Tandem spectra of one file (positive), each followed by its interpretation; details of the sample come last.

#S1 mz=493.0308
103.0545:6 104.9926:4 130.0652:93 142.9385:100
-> By mass alone: 130.0652 C9H8N+, 103.0545 C8H7+. Possible markers: 130.0652 (indole methylene). Retention time: 7.4 min.

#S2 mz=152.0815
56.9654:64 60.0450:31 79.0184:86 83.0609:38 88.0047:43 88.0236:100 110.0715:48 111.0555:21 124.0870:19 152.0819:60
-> C7H10N3O+; most likely C7H9N3O as [M+H]+. No structure assigned. Retention time: 7.4 min.

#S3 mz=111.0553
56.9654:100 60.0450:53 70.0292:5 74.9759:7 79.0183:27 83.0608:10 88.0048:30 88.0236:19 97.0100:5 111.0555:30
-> Mass differences fit CO to 83.0608. By mass alone: 83.0608 C4H7N2+, 79.0183 C5H3O+, 60.0450 C2H6NO+. Retention time: 7.5 min.

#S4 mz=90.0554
56.9654:19 60.0451:8[C2H6NO+ loss of CH2O] 62.0607:8[C2H8NO+ loss of CO] 67.9057:6 72.0450:100[C3H6NO+ loss of H2O] 72.0813:20 73.0290:21[C3H5O2+ loss of NH3] 73.0483:8 90.0554:40[precursor]
-> C3H8NO2+; most likely C3H7NO2 as [M+H]+. No structure assigned. Retention time: 7.6 min.
Chance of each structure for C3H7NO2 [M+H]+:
0.10 Alanine, CC(N)C(=O)O
0.06 1-amino-1-hydroxypropan-2-one, CC(=O)C(N)O
0.03 Lactamide, CC(O)C(N)=O
0.81 not listed

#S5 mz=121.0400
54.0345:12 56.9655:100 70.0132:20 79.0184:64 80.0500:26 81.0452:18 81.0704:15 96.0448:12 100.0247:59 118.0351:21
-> By mass alone: 81.0452 C4H5N2+, 79.0184 C5H3O+, 54.0345 C3H4N+. Retention time: 7.7 min.

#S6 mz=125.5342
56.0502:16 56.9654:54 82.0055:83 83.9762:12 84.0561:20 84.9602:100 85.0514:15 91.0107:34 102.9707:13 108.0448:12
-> Unassigned. Retention time: 7.7 min.

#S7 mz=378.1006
56.9654:14 83.0497:10[C5H7O+] 85.0289:10[C4H5O2+] 185.0419:100 216.0486:50 219.0297:42 253.0356:10[C12H13O2S2+] 287.0555:11 303.0503:30 378.1009:36[precursor]
-> Tentatively 5-Methylthiopentyldesulfoglucosinolate, CSCCCCCC(=NO)SC1OC(CO)C(O)C(O)C1O or a related isomer (C13H25NO6S2, [M+Na]+). Likely class: Organooxygen compounds. Retention time: 7.8 min.
Chance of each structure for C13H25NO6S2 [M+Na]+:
0.28 5-Methylthiopentyldesulfoglucosinolate, CSCCCCCC(=NO)SC1OC(CO)C(O)C(O)C1O
0.72 not listed

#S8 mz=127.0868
68.0502:9[C4H6N+ loss of C2H5NO] 81.0341:10[C5H5O+ loss of CH6N2] 81.0454:12[C4H5N2+ loss of C2H6O] 81.0704:10 84.0449:18[C4H6NO+ loss of C2H5N] 85.0402:10[C3H5N2O+ loss of C3H6] 85.0515:10 85.0766:100[C4H9N2+ loss of C2H2O] 86.0606:9[C4H8NO+ loss of C2H3N] 127.0866:23[precursor]
-> C6H11N2O+; most likely C6H10N2O as [M+H]+. No structure assigned. Retention time: 7.8 min.

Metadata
Source: Arabidopsis thaliana
Acquired on: Q Exactive
Preparation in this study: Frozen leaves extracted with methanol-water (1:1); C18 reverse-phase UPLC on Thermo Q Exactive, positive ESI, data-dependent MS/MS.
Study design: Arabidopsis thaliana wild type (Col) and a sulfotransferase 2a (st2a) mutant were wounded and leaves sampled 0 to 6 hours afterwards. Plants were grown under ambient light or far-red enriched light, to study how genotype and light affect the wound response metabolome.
Extract: methanol-water (1:1)
Genotype: wild type (Col)
Material: leaves
Method: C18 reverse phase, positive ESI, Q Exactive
Time: 0 h after wounding
Setting: ambient light
Treatment: wounding
Title: Athaliana WT mutant 0-6h positive mode
MassIVE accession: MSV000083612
